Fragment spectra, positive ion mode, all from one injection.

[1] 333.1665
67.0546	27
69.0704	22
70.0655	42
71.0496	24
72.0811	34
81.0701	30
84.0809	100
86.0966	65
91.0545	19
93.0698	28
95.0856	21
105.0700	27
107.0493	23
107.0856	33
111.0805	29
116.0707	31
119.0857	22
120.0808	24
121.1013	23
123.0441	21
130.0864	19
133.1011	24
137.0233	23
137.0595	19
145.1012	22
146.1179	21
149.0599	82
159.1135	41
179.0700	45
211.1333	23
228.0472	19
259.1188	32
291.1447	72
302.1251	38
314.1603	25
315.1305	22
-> Losses from the precursor: CH5N to 302.1251, C8H13NO5 to 130.0864. Low-mass fragments fit 120.0808 C8H10N+, 119.0857 C9H11+, 116.0707 C5H10NO2+, 107.0856 C8H11+, 105.0700 C8H9+, 95.0856 C7H11+, 93.0698 C7H9+, 91.0545 C7H7+, 86.0966 C5H12N+, 84.0809 C5H10N+, 81.0701 C6H9+, 72.0811 C4H10N+, 70.0655 C4H8N+, 69.0704 C5H9+, 67.0546 C5H7+. Possible markers: 120.0808 (phenylalanine immonium), 91.0545 (benzyl or tropylium), 86.0966 (leucine or isoleucine immonium). Tentative formulas, best first: C14H25N2O7+, score 0.13. RT 140 s.

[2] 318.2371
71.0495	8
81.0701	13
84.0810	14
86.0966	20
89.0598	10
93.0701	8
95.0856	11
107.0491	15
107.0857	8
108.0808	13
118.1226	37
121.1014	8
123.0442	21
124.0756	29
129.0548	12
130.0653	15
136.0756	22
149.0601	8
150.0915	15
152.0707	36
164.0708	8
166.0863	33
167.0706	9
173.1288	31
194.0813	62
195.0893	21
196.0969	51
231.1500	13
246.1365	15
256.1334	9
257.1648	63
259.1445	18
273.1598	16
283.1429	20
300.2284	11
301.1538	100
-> Losses from the precursor: H2O to 300.2284. Low-mass fragments fit 118.1226 C6H16NO+, 108.0808 C7H10N+, 107.0857 C8H11+, 95.0856 C7H11+, 93.0701 C7H9+, 89.0598 C4H9O2+, 86.0966 C5H12N+, 84.0810 C5H10N+, 81.0701 C6H9+. Possible markers: 86.0966 (leucine or isoleucine immonium). RT 152 s.

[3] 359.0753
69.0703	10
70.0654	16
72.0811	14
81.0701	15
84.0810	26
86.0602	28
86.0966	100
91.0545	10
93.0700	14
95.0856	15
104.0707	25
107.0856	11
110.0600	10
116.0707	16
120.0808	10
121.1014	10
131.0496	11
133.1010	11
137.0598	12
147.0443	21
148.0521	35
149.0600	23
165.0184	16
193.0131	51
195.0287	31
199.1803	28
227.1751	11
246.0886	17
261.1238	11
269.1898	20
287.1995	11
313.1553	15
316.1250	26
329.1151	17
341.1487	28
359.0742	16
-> Low-mass fragments fit 120.0808 C8H10N+, 116.0707 C5H10NO2+, 107.0856 C8H11+, 104.0707 C4H10NO2+, 95.0856 C7H11+, 93.0700 C7H9+, 91.0545 C7H7+, 86.0966 C5H12N+, 86.0602 C4H8NO+, 84.0810 C5H10N+, 81.0701 C6H9+, 72.0811 C4H10N+, 70.0654 C4H8N+, 69.0703 C5H9+. Possible markers: 86.0966 (leucine or isoleucine immonium), 84.0810 (lysine or pipecolate immonium), 70.0654 (proline immonium). RT 153 s.

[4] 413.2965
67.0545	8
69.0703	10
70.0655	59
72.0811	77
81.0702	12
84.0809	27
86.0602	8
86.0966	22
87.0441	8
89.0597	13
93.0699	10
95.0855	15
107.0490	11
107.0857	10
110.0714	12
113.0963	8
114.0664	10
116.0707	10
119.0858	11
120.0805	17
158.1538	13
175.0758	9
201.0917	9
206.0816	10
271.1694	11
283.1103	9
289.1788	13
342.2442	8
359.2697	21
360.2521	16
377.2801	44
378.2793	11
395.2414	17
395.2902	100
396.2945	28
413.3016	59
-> Low-mass fragments fit 120.0805 C8H10N+, 119.0858 C9H11+, 116.0707 C5H10NO2+, 107.0857 C8H11+, 95.0855 C7H11+, 93.0699 C7H9+, 89.0597 C4H9O2+, 87.0441 C4H7O2+, 86.0966 C5H12N+, 86.0602 C4H8NO+, 84.0809 C5H10N+, 81.0702 C6H9+, 72.0811 C4H10N+, 70.0655 C4H8N+, 69.0703 C5H9+, 67.0545 C5H7+. Possible markers: 120.0805 (phenylalanine immonium), 86.0966 (leucine or isoleucine immonium), 84.0809 (lysine or pipecolate immonium). RT 163 s.

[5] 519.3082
70.0654	43 <C4H8N+>
72.0812	23 <C4H10N+>
81.0702	20 <C6H9+>
84.0809	44 <C5H10N+>
86.0965	60 <C5H12N+>
89.0603	15
93.0699	16 <C7H9+>
95.0856	23 <C7H11+>
110.0713	24
116.0708	24 <C5H10NO2+>
119.0856	16 <C9H11+>
120.0810	23 <C8H10N+>
123.0806	15 <C8H11O+>
126.0220	100 <C2H8NO3S+>
126.0917	15 <C7H12NO+>
135.1171	14 <C10H15+>
140.0686	20
145.1015	24
147.1160	19
148.0039	86
156.0769	17
159.1172	22 <C12H15+>
173.1313	24 <C13H17+>
177.1280	14 <C12H17O+>
180.1023	17 <C10H14NO2+>
193.0858	22 <C11H13O3+>
224.0922	67 <C11H14NO4+>
225.0988	29 <C11H15NO4+•>
281.2269	16 <C21H29+>
323.2355	31
341.2487	16
349.1758	15
361.1406	25 <C15H25N2O6S+>
448.2508	23 <C25H38NO4S+ (H9NO3 lost)>
466.2626	75 <C25H40NO5S+ (2 H2O + NH3 lost)>
467.2662	23
-> Likely formula C25H43NO7S ([M+NH4]+, ion C25H47N2O7S+). Class: Steroids and steroid derivatives. This scan alone may not settle the call. RT 169 s.
Candidates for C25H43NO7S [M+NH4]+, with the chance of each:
- CC(CC(=O)NCCS(=O)(=O)O)C1CCC2C3C(O)C(O)C4CC(O)CCC4(C)C3CCC12C (in silico), p=13%
- CC(CC(=O)NCCS(=O)(=O)O)C1CCC2C3C(O)CC4CC(O)CCC4(C)C3CC(O)C12C, p=11%
- other, p=76%

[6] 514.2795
70.0655	38 <C4H8N+>
72.0811	25 <C4H10N+>
84.0810	28 <C5H10N+>
86.0966	48 <C5H12N+>
95.0855	13 <C7H11+>
105.0700	12 <C8H9+>
107.0492	12 <C7H7O+>
107.0854	14 <C8H11+>
109.1014	12 <C8H13+>
110.0713	16
116.0707	15 <C5H10NO2+>
119.0853	12 <C9H11+>
120.0807	15 <C8H10N+>
126.0220	100 <C2H8NO3S+>
130.0500	16 <C5H8NO3+>
133.1014	20
145.1014	15
147.1169	12
149.0965	13 <C10H13O+>
156.0769	22
157.1011	14 <C12H13+>
159.1168	14 <C12H15+>
208.0647	25 <C7H14NO4S+>
211.1476	16 <C16H19+>
225.1631	13 <C17H21+>
227.1428	15 <C16H19O+>
243.1740	21 <C17H23O+>
307.2419	13 <C23H31+>
335.2365	55 <C24H31O+>
336.2386	15
353.2484	50
354.2496	13
460.2514	15 <C26H38NO4S+ (3 H2O lost)>
478.2625	63 <C26H40NO5S+ (2 H2O lost)>
479.2660	18
496.2718	14 <C26H42NO6S+ (H2O lost)>
-> Likely formula C26H43NO7S ([M+H]+, ion C26H44NO7S+). Class: Steroids and steroid derivatives. RT 172 s.
Candidates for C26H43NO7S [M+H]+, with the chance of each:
- CC(CCC(=O)NCCS(=O)(=O)O)C1CCC2C3C(=O)C(O)C4CC(O)CCC4(C)C3CCC12C (in silico), p=6%
- 7-oxo-taurodeoxycholate, CC(CCC(=O)NCCS(=O)(=O)O)C1CCC2C3C(=O)CC4CC(O)CCC4(C)C3CC(O)C12C, p=6%
- other, p=88%

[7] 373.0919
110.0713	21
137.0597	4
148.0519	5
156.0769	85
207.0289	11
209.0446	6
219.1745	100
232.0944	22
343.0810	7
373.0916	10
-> Ion formula C19H17O8+; adduct and structure open. This scan alone may not settle the call. Much of the strong signal is not assigned to this ion. RT 173 s.

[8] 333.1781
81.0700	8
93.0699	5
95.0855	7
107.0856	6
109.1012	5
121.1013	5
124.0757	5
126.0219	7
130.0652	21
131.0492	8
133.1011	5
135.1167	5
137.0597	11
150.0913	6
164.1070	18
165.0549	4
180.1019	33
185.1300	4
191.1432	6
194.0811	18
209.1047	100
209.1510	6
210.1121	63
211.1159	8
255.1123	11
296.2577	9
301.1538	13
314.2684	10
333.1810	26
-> Losses from the precursor: CH4O to 301.1538. Low-mass fragments fit 135.1167 C10H15+, 130.0652 C9H8N+, 109.1012 C8H13+, 107.0856 C8H11+, 95.0855 C7H11+, 81.0700 C6H9+. Possible markers: 130.0652 (indole methylene). RT 174 s.

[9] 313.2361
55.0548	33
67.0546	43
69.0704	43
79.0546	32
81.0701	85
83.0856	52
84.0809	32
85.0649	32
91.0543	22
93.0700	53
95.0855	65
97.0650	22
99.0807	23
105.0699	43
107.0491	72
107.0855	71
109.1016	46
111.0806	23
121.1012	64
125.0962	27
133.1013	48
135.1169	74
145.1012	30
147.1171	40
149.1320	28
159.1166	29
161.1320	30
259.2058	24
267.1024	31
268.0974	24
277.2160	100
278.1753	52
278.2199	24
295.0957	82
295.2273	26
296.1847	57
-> Losses from the precursor: H2O to 295.2273, 2 H2O to 277.2160, 3 H2O to 259.2058. Low-mass fragments fit 149.1320 C11H17+, 135.1169 C10H15+, 109.1016 C8H13+, 107.0855 C8H11+, 105.0699 C8H9+, 95.0855 C7H11+, 93.0700 C7H9+, 91.0543 C7H7+, 84.0809 C5H10N+, 83.0856 C6H11+, 81.0701 C6H9+, 79.0546 C6H7+, 69.0704 C5H9+, 67.0546 C5H7+, 55.0548 C4H7+. Possible markers: 91.0543 (benzyl or tropylium), 84.0809 (lysine or pipecolate immonium). RT 175 s.

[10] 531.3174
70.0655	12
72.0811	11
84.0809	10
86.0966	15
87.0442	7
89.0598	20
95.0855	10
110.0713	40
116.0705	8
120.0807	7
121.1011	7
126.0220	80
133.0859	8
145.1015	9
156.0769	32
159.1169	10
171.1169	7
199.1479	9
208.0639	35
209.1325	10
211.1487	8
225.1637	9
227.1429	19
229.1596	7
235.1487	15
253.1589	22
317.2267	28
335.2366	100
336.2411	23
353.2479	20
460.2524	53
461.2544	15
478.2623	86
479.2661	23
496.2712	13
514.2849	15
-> Low-mass fragments fit 171.1169 C13H15+, 159.1169 C12H15+, 120.0807 C8H10N+, 116.0705 C5H10NO2+, 95.0855 C7H11+, 89.0598 C4H9O2+, 87.0442 C4H7O2+, 86.0966 C5H12N+, 84.0809 C5H10N+, 72.0811 C4H10N+, 70.0655 C4H8N+. Possible markers: 89.0598 (polyethylene glycol unit). RT 176 s.

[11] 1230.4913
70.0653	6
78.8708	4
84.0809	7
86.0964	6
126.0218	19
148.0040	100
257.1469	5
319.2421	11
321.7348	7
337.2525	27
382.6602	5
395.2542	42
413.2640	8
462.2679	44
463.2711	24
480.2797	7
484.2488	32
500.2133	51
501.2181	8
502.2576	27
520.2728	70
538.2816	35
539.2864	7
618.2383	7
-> Low-mass fragments fit 86.0964 C5H12N+, 84.0809 C5H10N+, 70.0653 C4H8N+. RT 186 s.

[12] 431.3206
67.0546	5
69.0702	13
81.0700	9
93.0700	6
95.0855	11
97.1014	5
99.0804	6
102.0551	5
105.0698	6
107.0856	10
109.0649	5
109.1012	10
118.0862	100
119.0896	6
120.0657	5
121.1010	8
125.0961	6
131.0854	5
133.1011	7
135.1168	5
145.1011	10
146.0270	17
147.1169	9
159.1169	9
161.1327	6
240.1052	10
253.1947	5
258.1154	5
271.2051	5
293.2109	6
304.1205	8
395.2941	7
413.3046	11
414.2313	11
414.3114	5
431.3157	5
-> Low-mass fragments fit 161.1327 C12H17+, 159.1169 C12H15+, 131.0854 C10H11+, 118.0862 C5H12NO2+, 109.1012 C8H13+, 107.0856 C8H11+, 105.0698 C8H9+, 97.1014 C7H13+, 95.0855 C7H11+, 93.0700 C7H9+, 81.0700 C6H9+, 69.0702 C5H9+. RT 208 s.

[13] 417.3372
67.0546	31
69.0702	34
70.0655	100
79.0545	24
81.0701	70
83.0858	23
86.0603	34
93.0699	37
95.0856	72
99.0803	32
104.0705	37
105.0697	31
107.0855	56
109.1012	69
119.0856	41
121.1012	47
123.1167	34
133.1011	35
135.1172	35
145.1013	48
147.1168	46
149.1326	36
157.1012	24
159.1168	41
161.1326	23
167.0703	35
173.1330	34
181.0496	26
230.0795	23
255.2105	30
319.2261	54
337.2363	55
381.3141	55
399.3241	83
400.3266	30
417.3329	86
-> Losses from the precursor: 2 H2O to 381.3141. Low-mass fragments fit 173.1330 C13H17+, 161.1326 C12H17+, 159.1168 C12H15+, 157.1012 C12H13+, 149.1326 C11H17+, 135.1172 C10H15+, 123.1167 C9H15+, 119.0856 C9H11+, 109.1012 C8H13+, 107.0855 C8H11+, 105.0697 C8H9+, 104.0705 C4H10NO2+, 95.0856 C7H11+, 93.0699 C7H9+, 86.0603 C4H8NO+, 83.0858 C6H11+, 81.0701 C6H9+, 79.0545 C6H7+, 70.0655 C4H8N+, 69.0702 C5H9+, 67.0546 C5H7+. Possible markers: 70.0655 (proline immonium). RT 212 s.

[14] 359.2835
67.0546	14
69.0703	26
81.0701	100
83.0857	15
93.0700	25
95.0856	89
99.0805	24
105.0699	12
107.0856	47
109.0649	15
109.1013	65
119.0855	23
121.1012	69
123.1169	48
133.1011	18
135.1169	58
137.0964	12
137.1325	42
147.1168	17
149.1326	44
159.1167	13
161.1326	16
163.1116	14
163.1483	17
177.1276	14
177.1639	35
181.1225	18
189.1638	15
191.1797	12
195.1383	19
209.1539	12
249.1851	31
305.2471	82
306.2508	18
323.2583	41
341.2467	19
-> Low-mass fragments fit 159.1167 C12H15+, 149.1326 C11H17+, 137.1325 C10H17+, 135.1169 C10H15+, 123.1169 C9H15+, 119.0855 C9H11+, 109.1013 C8H13+, 107.0856 C8H11+, 105.0699 C8H9+, 95.0856 C7H11+, 93.0700 C7H9+, 83.0857 C6H11+, 81.0701 C6H9+, 69.0703 C5H9+, 67.0546 C5H7+. RT 215 s.

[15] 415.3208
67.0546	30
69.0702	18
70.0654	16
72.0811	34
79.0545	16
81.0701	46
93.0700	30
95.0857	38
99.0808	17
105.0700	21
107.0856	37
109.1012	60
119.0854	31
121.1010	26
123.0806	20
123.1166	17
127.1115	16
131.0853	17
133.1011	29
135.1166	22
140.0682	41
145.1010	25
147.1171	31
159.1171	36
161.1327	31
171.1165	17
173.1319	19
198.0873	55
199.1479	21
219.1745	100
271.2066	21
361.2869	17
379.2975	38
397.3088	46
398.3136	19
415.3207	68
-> Losses from the precursor: H2O to 397.3088. Low-mass fragments fit 171.1165 C13H15+, 161.1327 C12H17+, 159.1171 C12H15+, 135.1166 C10H15+, 131.0853 C10H11+, 123.1166 C9H15+, 119.0854 C9H11+, 109.1012 C8H13+, 107.0856 C8H11+, 105.0700 C8H9+, 95.0857 C7H11+, 93.0700 C7H9+, 81.0701 C6H9+, 79.0545 C6H7+, 72.0811 C4H10N+, 70.0654 C4H8N+, 69.0702 C5H9+, 67.0546 C5H7+. Possible markers: 70.0654 (proline immonium). RT 217 s.

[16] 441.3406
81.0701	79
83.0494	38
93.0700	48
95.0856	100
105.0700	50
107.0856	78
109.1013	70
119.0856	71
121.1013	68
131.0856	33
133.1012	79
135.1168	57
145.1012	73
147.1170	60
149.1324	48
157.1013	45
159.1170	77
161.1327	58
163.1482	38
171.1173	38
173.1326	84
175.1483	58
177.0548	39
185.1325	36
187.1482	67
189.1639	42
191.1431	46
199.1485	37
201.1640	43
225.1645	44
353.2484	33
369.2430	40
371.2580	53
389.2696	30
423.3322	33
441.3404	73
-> Losses from the precursor: H2O to 423.3322. Low-mass fragments fit 173.1326 C13H17+, 171.1173 C13H15+, 163.1482 C12H19+, 161.1327 C12H17+, 159.1170 C12H15+, 157.1013 C12H13+, 149.1324 C11H17+, 135.1168 C10H15+, 131.0856 C10H11+, 119.0856 C9H11+, 109.1013 C8H13+, 107.0856 C8H11+, 105.0700 C8H9+, 95.0856 C7H11+, 93.0700 C7H9+, 81.0701 C6H9+. Tentative formulas, best first: C26H49O3S+, score 0.24. RT 224 s.

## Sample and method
Organism: Mus musculus
Instrument: Q Exactive
Study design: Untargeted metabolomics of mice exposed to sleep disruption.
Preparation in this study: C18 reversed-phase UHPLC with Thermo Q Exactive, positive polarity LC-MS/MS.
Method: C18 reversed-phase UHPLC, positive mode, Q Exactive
Treatment: sleep disruption (group not specified)
Strain: C57BL/6N
Data set: ONR MouseStudy
Keywords: Sleep disruption
MassIVE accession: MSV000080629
